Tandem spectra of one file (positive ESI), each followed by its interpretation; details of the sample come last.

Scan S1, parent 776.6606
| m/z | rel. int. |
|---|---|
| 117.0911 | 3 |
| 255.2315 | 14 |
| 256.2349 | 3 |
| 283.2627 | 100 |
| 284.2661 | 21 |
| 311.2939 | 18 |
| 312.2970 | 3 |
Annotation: Ion formula probably C44H90NO9+. Confidence 0.66. RT 380 s.
Candidates for C44H86O9 [M+NH4]+, with the chance of each: 45% CCCCCCCCCCCCCCCC(=O)OCCOCCOCCOCCOCCOCCOC(=O)CCCCCCCCCCCCCCC; 55% not listed
Peaks: 255.2315 = C16H31O2+; 283.2627 = C18H35O2+; 311.2939 = C20H39O2+

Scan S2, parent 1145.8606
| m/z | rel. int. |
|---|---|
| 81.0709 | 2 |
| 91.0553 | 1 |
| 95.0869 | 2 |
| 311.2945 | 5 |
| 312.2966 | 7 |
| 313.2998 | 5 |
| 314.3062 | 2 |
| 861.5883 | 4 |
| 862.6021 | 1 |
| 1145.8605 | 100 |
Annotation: No confident match or formula. RT 413 s.

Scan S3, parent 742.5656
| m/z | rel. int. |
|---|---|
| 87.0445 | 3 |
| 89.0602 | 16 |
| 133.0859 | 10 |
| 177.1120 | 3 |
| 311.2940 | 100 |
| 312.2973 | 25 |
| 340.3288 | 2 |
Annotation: Tentatively CCCCCCCCCCCCCCCCCC(=O)OCCOCCOCCOCCOCCOCCOCCOCCOCCOCCO or a related isomer (C38H76O12, [M+NH4]+). Confidence 0.69. RT 370 s.
Candidates for C38H76O12 [M+NH4]+, with the chance of each: 69% CCCCCCCCCCCCCCCCCC(=O)OCCOCCOCCOCCOCCOCCOCCOCCOCCOCCO; 31% not listed
Peaks: 89.0602 = C4H9O2+; 311.2940 = C20H39O2+

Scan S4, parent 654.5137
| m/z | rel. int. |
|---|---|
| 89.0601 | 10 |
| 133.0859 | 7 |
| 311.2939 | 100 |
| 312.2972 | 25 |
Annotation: Likely CCCCCCCCCCCCCCCCCC(=O)OCCOCCOCCOCCOCCOCCOCCOCCO or a close isomer (C34H68O10, [M+NH4]+). Likely class: Fatty Acyls. Confidence 0.74. RT 388 s.
Candidates for C34H68O10 [M+NH4]+, with the chance of each: 74% CCCCCCCCCCCCCCCCCC(=O)OCCOCCOCCOCCOCCOCCOCCOCCO; 26% not listed
Peaks: 311.2939 = C20H39O2+

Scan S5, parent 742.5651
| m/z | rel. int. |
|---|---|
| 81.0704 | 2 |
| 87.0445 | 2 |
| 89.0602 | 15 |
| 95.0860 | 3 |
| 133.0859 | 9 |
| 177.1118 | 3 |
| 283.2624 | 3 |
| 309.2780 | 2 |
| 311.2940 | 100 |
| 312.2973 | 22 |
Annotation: Tentatively CCCCCCCCCCCCCCCCCC(=O)OCCOCCOCCOCCOCCOCCOCCOCCOCCOCCO or a related isomer (C38H76O12, [M+NH4]+). Confidence 0.69. RT 392 s.
Candidates for C38H76O12 [M+NH4]+, with the chance of each: 69% CCCCCCCCCCCCCCCCCC(=O)OCCOCCOCCOCCOCCOCCOCCOCCOCCOCCO; 31% not listed
Peaks: 89.0602 = C4H9O2+; 311.2940 = C20H39O2+

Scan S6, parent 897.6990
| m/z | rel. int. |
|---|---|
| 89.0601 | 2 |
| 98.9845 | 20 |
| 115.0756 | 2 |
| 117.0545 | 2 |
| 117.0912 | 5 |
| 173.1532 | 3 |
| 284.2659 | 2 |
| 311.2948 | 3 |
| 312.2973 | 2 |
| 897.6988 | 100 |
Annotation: Tentatively CCCCCCCCCCCCCCCCCC(=O)OCCOCCOCCOCCOCCOCCOCCOCCOC(=O)CCCCCCCCCCCCCCC or a related isomer (C50H98O11, [M+Na]+). Likely class: Glycerolipids. Another ion of the same compound would help confirm this. Confidence 0.70. RT 397 s.
Peaks: 115.0756 = C6H11O2+; 117.0545 = C5H9O3+; 117.0912 = C6H13O2+; 173.1532 = C10H21O2+; 311.2948 = C20H39O2+; 897.6988 = C50H98NaO11+ (precursor)

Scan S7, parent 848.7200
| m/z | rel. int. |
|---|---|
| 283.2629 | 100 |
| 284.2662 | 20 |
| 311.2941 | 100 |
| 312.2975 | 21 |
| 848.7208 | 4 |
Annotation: Likely CCCCCCCCCCCCCCCCCC(=O)OCCOCCOCCOCCOCCOCCOCCOC(=O)CCCCCCCCCCCCCCC or a close isomer (C48H94O10, [M+NH4]+). Confidence 0.75. RT 402 s.
Candidates for C48H94O10 [M+NH4]+, with the chance of each: 75% CCCCCCCCCCCCCCCCCC(=O)OCCOCCOCCOCCOCCOCCOCCOC(=O)CCCCCCCCCCCCCCC; 25% not listed
Peaks: 283.2629 = C18H35O2+; 311.2941 = C20H39O2+; 848.7208 = C48H98NO10+ (precursor)

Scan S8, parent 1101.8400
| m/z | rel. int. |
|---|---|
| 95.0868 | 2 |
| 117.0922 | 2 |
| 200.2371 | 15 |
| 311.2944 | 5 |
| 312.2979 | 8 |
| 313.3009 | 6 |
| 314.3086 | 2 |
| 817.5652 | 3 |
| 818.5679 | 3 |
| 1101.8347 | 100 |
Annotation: Unknown. RT 406 s.

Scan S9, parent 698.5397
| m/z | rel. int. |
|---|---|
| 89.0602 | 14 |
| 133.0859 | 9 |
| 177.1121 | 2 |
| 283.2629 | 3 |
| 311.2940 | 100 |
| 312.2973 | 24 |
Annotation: Likely CCCCCCCCCCCCCCCCCC(=O)OCCOCCOCCOCCOCCOCCOCCOCCOCCO or a close isomer (C36H72O11, [M+NH4]+). Likely class: Fatty Acyls. Confidence 0.74. RT 381 s.
Candidates for C36H72O11 [M+NH4]+, with the chance of each: 74% CCCCCCCCCCCCCCCCCC(=O)OCCOCCOCCOCCOCCOCCOCCOCCOCCO; 26% not listed
Peaks: 89.0602 = C4H9O2+; 311.2940 = C20H39O2+

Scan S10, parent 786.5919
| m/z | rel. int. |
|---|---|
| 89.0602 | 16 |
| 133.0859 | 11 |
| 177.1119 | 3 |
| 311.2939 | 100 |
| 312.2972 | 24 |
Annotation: Tentatively CCCCCCCCCCCCCCCCCC(=O)OCCOCCOCCOCCOCCOCCOCCOCCOCCOCCOCCO or a related isomer (C40H80O13, [M+NH4]+). Likely class: Fatty Acyls. Confidence 0.68. RT 358 s.
Candidates for C40H80O13 [M+NH4]+, with the chance of each: 68% CCCCCCCCCCCCCCCCCC(=O)OCCOCCOCCOCCOCCOCCOCCOCCOCCOCCOCCO; 32% not listed
Peaks: 89.0602 = C4H9O2+; 311.2939 = C20H39O2+

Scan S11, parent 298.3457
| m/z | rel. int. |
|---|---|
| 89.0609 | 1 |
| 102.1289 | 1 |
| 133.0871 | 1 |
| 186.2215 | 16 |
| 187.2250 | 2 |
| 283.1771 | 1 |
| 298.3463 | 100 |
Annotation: Tentative formulas, best first: C20H44N+ 0.50. If C20H44N+: peaks explained: 186.2215 C12H28N+, 102.1289 C6H16N+. RT 403 s.

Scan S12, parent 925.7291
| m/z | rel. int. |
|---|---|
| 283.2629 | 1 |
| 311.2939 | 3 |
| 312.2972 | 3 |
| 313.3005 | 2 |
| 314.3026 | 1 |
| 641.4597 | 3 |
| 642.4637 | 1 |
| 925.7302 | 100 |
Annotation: Ion formula probably C52H102NaO11+. RT 404 s.

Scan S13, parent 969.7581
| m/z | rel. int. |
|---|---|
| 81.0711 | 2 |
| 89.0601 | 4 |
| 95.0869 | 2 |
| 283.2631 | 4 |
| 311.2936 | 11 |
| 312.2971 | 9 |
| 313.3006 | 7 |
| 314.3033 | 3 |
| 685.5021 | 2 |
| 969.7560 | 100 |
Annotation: Fragments with one fitting formula: 89.0601 C4H9O2+. Possible markers: 89.0601 (polyethylene glycol unit). RT 389 s.

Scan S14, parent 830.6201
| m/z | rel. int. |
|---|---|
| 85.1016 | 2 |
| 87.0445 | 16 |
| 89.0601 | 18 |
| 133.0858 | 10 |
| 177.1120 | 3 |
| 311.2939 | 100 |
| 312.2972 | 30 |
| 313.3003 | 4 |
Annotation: Likely CCCCCCCCCCCCCCCCCC(=O)OCCOCCOCCOCCOCCOCCOCCOCCOCCOCCOCCOCCO or a close isomer (C42H84O14, [M+NH4]+). Confidence 0.73. RT 362 s.
Candidates for C42H84O14 [M+NH4]+, with the chance of each: 73% CCCCCCCCCCCCCCCCCC(=O)OCCOCCOCCOCCOCCOCCOCCOCCOCCOCCOCCOCCO; 27% not listed
Peaks: 87.0445 = C4H7O2+; 89.0601 = C4H9O2+; 311.2939 = C20H39O2+

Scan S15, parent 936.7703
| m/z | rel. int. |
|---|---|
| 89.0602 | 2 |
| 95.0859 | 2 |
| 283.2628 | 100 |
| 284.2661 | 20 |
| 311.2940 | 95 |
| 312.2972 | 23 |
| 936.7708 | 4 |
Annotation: Likely CCCCCCCCCCCCCCCCCC(=O)OCCOCCOCCOCCOCCOCCOCCOCCOCCOC(=O)CCCCCCCCCCCCCCC or a close isomer (C52H102O12, [M+NH4]+). Likely class: Glycerolipids. Confidence 0.75. RT 369 s.
Candidates for C52H102O12 [M+NH4]+, with the chance of each: 75% CCCCCCCCCCCCCCCCCC(=O)OCCOCCOCCOCCOCCOCCOCCOCCOCCOC(=O)CCCCCCCCCCCCCCC; 25% not listed
Peaks: 283.2628 = C18H35O2+; 311.2940 = C20H39O2+; 936.7708 = C52H106NO12+ (precursor)

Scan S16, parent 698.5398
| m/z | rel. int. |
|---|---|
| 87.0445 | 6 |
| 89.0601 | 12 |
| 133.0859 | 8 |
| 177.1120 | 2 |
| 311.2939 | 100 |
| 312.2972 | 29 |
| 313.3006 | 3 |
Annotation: Likely CCCCCCCCCCCCCCCCCC(=O)OCCOCCOCCOCCOCCOCCOCCOCCOCCO or a close isomer (C36H72O11, [M+NH4]+). Confidence 0.74. RT 363 s.
Candidates for C36H72O11 [M+NH4]+, with the chance of each: 74% CCCCCCCCCCCCCCCCCC(=O)OCCOCCOCCOCCOCCOCCOCCOCCOCCO; 26% not listed
Peaks: 87.0445 = C4H7O2+; 89.0601 = C4H9O2+; 311.2939 = C20H39O2+

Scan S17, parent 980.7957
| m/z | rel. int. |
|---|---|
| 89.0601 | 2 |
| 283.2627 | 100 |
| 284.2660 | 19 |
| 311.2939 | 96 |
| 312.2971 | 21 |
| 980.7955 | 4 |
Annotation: Tentatively CCCCCCCCCCCCCCCCCC(=O)OCCOCCOCCOCCOCCOCCOCCOCCOCCOCCOC(=O)CCCCCCCCCCCCCCC or a related isomer (C54H106O13, [M+NH4]+). Likely class: Glycerolipids. Confidence 0.60. RT 367 s.
Candidates for C54H106O13 [M+NH4]+, with the chance of each: 60% CCCCCCCCCCCCCCCCCC(=O)OCCOCCOCCOCCOCCOCCOCCOCCOCCOCCOC(=O)CCCCCCCCCCCCCCC; 40% not listed
Peaks: 283.2627 = C18H35O2+; 311.2939 = C20H39O2+; 980.7955 = C54H110NO13+ (precursor)

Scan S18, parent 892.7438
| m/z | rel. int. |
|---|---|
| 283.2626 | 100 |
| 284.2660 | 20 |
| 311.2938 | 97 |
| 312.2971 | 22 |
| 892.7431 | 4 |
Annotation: Likely CCCCCCCCCCCCCCCCCC(=O)OCCOCCOCCOCCOCCOCCOCCOCCOC(=O)CCCCCCCCCCCCCCC or a close isomer (C50H98O11, [M+NH4]+). Confidence 0.75. RT 388 s.
Candidates for C50H98O11 [M+NH4]+, with the chance of each: 75% CCCCCCCCCCCCCCCCCC(=O)OCCOCCOCCOCCOCCOCCOCCOCCOC(=O)CCCCCCCCCCCCCCC; 25% not listed
Peaks: 283.2626 = C18H35O2+; 311.2938 = C20H39O2+; 892.7431 = C50H102NO11+ (precursor)

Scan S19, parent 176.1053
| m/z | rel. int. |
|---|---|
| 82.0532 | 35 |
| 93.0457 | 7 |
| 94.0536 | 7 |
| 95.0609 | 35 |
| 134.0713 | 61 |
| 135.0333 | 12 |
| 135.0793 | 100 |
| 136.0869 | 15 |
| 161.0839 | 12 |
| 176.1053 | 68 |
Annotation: Fragments with one fitting formula: 136.0869 C7H10N3+, 134.0713 C7H8N3+. RT 403 s.

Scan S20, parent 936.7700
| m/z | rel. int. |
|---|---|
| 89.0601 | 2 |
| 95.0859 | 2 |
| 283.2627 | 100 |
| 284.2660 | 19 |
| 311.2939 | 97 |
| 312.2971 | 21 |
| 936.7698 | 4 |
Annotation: Likely CCCCCCCCCCCCCCCCCC(=O)OCCOCCOCCOCCOCCOCCOCCOCCOCCOC(=O)CCCCCCCCCCCCCCC or a close isomer (C52H102O12, [M+NH4]+). Confidence 0.75. RT 381 s.
Candidates for C52H102O12 [M+NH4]+, with the chance of each: 75% CCCCCCCCCCCCCCCCCC(=O)OCCOCCOCCOCCOCCOCCOCCOCCOCCOC(=O)CCCCCCCCCCCCCCC; 25% not listed
Peaks: 283.2627 = C18H35O2+; 311.2939 = C20H39O2+; 936.7698 = C52H106NO12+ (precursor)

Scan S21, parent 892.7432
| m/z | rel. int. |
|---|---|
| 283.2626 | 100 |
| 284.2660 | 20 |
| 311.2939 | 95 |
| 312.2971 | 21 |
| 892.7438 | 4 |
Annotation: Likely CCCCCCCCCCCCCCCCCC(=O)OCCOCCOCCOCCOCCOCCOCCOCCOC(=O)CCCCCCCCCCCCCCC or a close isomer (C50H98O11, [M+NH4]+). Likely class: Glycerolipids. Confidence 0.75. RT 399 s.
Candidates for C50H98O11 [M+NH4]+, with the chance of each: 75% CCCCCCCCCCCCCCCCCC(=O)OCCOCCOCCOCCOCCOCCOCCOCCOC(=O)CCCCCCCCCCCCCCC; 25% not listed
Peaks: 283.2626 = C18H35O2+; 311.2939 = C20H39O2+; 892.7438 = C50H102NO11+ (precursor)

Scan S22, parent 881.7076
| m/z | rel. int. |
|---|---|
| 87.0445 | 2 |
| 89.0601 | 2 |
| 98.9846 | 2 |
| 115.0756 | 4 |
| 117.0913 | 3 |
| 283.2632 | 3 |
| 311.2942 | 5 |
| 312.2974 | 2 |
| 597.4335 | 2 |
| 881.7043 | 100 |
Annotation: Ion formula probably C50H98NaO10+. This scan alone may not settle the call. Confidence 0.69. RT 412 s.
Candidates for C50H98O10 [M+Na]+, with the chance of each: 28% CCCCCCCCCCCCCCCCCC(=O)OCCOCCOCCOCCOCCOCCOCCOC(=O)CCCCCCCCCCCCCCCCC; 3% CCCCCCCCCCCCCCCCCC(=O)OCC(COCCOCCOCCOCCOCCOC)OC(=O)CCCCCCCCCCCCCCCCC; 69% not listed
Peaks: 87.0445 = C4H7O2+; 115.0756 = C6H11O2+; 117.0913 = C6H13O2+; 283.2632 = C18H35O2+; 311.2942 = C20H39O2+; 597.4335 = C32H62NaO8+; 881.7043 = C50H98NaO10+ (precursor)

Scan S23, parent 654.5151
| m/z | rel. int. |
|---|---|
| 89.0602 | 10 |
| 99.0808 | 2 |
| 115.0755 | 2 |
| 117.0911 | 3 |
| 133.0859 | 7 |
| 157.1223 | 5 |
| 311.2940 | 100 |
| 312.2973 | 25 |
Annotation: Likely CCCCCCCCCCCCCCCCCC(=O)OCCOCCOCCOCCOCCOCCOCCOCCO or a close isomer (C34H68O10, [M+NH4]+). Confidence 0.73. RT 376 s.
Candidates for C34H68O10 [M+NH4]+, with the chance of each: 73% CCCCCCCCCCCCCCCCCC(=O)OCCOCCOCCOCCOCCOCCOCCOCCO; 27% not listed
Peaks: 157.1223 = C9H17O2+; 311.2940 = C20H39O2+

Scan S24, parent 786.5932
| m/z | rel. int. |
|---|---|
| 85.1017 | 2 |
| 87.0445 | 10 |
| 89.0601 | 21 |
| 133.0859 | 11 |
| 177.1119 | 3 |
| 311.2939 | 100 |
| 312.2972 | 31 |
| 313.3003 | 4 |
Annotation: Tentatively CCCCCCCCCCCCCCCCCC(=O)OCCOCCOCCOCCOCCOCCOCCOCCOCCOCCOCCO or a related isomer (C40H80O13, [M+NH4]+). Confidence 0.68. RT 364 s.
Candidates for C40H80O13 [M+NH4]+, with the chance of each: 68% CCCCCCCCCCCCCCCCCC(=O)OCCOCCOCCOCCOCCOCCOCCOCCOCCOCCOCCO; 32% not listed
Peaks: 87.0445 = C4H7O2+; 89.0601 = C4H9O2+; 311.2939 = C20H39O2+

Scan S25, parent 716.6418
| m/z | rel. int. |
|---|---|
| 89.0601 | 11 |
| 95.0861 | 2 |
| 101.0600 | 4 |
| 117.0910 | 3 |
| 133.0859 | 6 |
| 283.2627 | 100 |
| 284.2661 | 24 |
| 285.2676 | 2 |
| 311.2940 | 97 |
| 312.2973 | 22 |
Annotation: Likely CCCCCCCCCCCCCCCCCC(=O)OCCOCCOCCOCCOC(=O)CCCCCCCCCCCCCCC or a close isomer (C42H82O7, [M+NH4]+). Likely class: Glycerolipids. Confidence 0.78. RT 384 s.
Candidates for C42H82O7 [M+NH4]+, with the chance of each: 78% CCCCCCCCCCCCCCCCCC(=O)OCCOCCOCCOCCOC(=O)CCCCCCCCCCCCCCC; 22% not listed
Peaks: 101.0600 = C5H9O2+; 283.2627 = C18H35O2+; 311.2940 = C20H39O2+

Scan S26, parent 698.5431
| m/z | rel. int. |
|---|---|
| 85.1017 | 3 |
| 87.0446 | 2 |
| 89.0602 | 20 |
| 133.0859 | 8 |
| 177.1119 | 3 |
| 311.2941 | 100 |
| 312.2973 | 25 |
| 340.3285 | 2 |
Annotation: Likely CCCCCCCCCCCCCCCCCC(=O)OCCOCCOCCOCCOCCOCCOCCOCCOCCO or a close isomer (C36H72O11, [M+NH4]+). Confidence 0.73. RT 369 s.
Candidates for C36H72O11 [M+NH4]+, with the chance of each: 73% CCCCCCCCCCCCCCCCCC(=O)OCCOCCOCCOCCOCCOCCOCCOCCOCCO; 27% not listed
Peaks: 89.0602 = C4H9O2+; 311.2941 = C20H39O2+

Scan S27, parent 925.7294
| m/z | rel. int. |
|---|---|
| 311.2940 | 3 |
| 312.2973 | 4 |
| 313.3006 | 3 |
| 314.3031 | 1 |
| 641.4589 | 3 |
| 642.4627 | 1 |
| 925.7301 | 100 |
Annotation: Ion formula probably C52H102NaO11+. RT 399 s.

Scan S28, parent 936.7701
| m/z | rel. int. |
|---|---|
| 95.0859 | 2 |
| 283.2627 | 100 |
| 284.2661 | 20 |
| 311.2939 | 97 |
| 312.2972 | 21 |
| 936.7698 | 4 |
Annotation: Likely CCCCCCCCCCCCCCCCCC(=O)OCCOCCOCCOCCOCCOCCOCCOCCOCCOC(=O)CCCCCCCCCCCCCCC or a close isomer (C52H102O12, [M+NH4]+). Likely class: Glycerolipids. Confidence 0.75. RT 375 s.
Candidates for C52H102O12 [M+NH4]+, with the chance of each: 75% CCCCCCCCCCCCCCCCCC(=O)OCCOCCOCCOCCOCCOCCOCCOCCOCCOC(=O)CCCCCCCCCCCCCCC; 25% not listed
Peaks: 283.2627 = C18H35O2+; 311.2939 = C20H39O2+; 936.7698 = C52H106NO12+ (precursor)

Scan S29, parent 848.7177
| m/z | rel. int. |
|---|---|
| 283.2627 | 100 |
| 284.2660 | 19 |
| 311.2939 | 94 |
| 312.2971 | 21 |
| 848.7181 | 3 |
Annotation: Likely CCCCCCCCCCCCCCCCCC(=O)OCCOCCOCCOCCOCCOCCOCCOC(=O)CCCCCCCCCCCCCCC or a close isomer (C48H94O10, [M+NH4]+). Confidence 0.75. RT 413 s.
Candidates for C48H94O10 [M+NH4]+, with the chance of each: 75% CCCCCCCCCCCCCCCCCC(=O)OCCOCCOCCOCCOCCOCCOCCOC(=O)CCCCCCCCCCCCCCC; 25% not listed
Peaks: 283.2627 = C18H35O2+; 311.2939 = C20H39O2+; 848.7181 = C48H98NO10+ (precursor)

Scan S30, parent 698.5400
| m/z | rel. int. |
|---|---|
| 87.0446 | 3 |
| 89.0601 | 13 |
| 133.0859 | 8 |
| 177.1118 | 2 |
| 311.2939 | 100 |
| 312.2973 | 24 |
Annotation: Likely CCCCCCCCCCCCCCCCCC(=O)OCCOCCOCCOCCOCCOCCOCCOCCOCCO or a close isomer (C36H72O11, [M+NH4]+). Confidence 0.74. RT 392 s.
Candidates for C36H72O11 [M+NH4]+, with the chance of each: 74% CCCCCCCCCCCCCCCCCC(=O)OCCOCCOCCOCCOCCOCCOCCOCCOCCO; 26% not listed
Peaks: 89.0601 = C4H9O2+; 311.2939 = C20H39O2+

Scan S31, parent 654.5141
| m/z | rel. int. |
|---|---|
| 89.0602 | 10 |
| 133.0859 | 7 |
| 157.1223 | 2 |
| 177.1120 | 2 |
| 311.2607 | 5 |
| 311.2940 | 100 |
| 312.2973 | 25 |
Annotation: Likely CCCCCCCCCCCCCCCCCC(=O)OCCOCCOCCOCCOCCOCCOCCOCCO or a close isomer (C34H68O10, [M+NH4]+). Likely class: Fatty Acyls. Confidence 0.74. RT 382 s.
Candidates for C34H68O10 [M+NH4]+, with the chance of each: 74% CCCCCCCCCCCCCCCCCC(=O)OCCOCCOCCOCCOCCOCCOCCOCCO; 26% not listed
Peaks: 311.2940 = C20H39O2+

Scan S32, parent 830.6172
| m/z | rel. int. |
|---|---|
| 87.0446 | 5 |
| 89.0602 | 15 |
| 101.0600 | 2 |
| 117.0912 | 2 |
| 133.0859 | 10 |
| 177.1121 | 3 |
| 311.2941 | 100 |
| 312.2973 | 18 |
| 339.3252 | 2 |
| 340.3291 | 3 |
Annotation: Likely CCCCCCCCCCCCCCCCCC(=O)OCCOCCOCCOCCOCCOCCOCCOCCOCCOCCOCCOCCO or a close isomer (C42H84O14, [M+NH4]+). Confidence 0.73. RT 369 s.
Candidates for C42H84O14 [M+NH4]+, with the chance of each: 73% CCCCCCCCCCCCCCCCCC(=O)OCCOCCOCCOCCOCCOCCOCCOCCOCCOCCOCCOCCO; 27% not listed
Peaks: 87.0446 = C4H7O2+; 89.0602 = C4H9O2+; 311.2941 = C20H39O2+

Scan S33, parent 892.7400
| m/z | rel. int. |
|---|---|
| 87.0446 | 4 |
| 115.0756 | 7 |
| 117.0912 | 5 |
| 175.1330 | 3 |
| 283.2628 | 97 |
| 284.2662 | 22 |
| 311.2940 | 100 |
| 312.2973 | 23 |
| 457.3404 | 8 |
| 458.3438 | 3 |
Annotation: Likely CCCCCCCCCCCCCCCCCC(=O)OCCOCCOCCOCCOCCOCCOCCOCCOC(=O)CCCCCCCCCCCCCCC or a close isomer (C50H98O11, [M+NH4]+). Confidence 0.74. RT 405 s.
Candidates for C50H98O11 [M+NH4]+, with the chance of each: 74% CCCCCCCCCCCCCCCCCC(=O)OCCOCCOCCOCCOCCOCCOCCOCCOC(=O)CCCCCCCCCCCCCCC; 26% not listed
Peaks: 115.0756 = C6H11O2+; 117.0912 = C6H13O2+; 283.2628 = C18H35O2+; 311.2940 = C20H39O2+

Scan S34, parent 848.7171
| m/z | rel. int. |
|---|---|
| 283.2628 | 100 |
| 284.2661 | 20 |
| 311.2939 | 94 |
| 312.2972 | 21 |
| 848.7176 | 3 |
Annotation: Likely CCCCCCCCCCCCCCCCCC(=O)OCCOCCOCCOCCOCCOCCOCCOC(=O)CCCCCCCCCCCCCCC or a close isomer (C48H94O10, [M+NH4]+). Confidence 0.75. RT 407 s.
Candidates for C48H94O10 [M+NH4]+, with the chance of each: 75% CCCCCCCCCCCCCCCCCC(=O)OCCOCCOCCOCCOCCOCCOCCOC(=O)CCCCCCCCCCCCCCC; 25% not listed
Peaks: 283.2628 = C18H35O2+; 311.2939 = C20H39O2+; 848.7176 = C48H98NO10+ (precursor)

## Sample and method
Sample origin: Homo sapiens
Mass spectrometer: Q Exactive
Preparation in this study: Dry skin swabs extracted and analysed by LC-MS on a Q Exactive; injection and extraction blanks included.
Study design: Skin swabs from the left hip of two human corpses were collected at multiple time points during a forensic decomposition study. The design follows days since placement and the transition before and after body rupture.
Run details: clinical group: pre rupture; material: skin swab, left hip (dry swab); time: 0 days since placement
Study: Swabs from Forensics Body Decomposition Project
Tags: Corpse, Swab, Decomposition
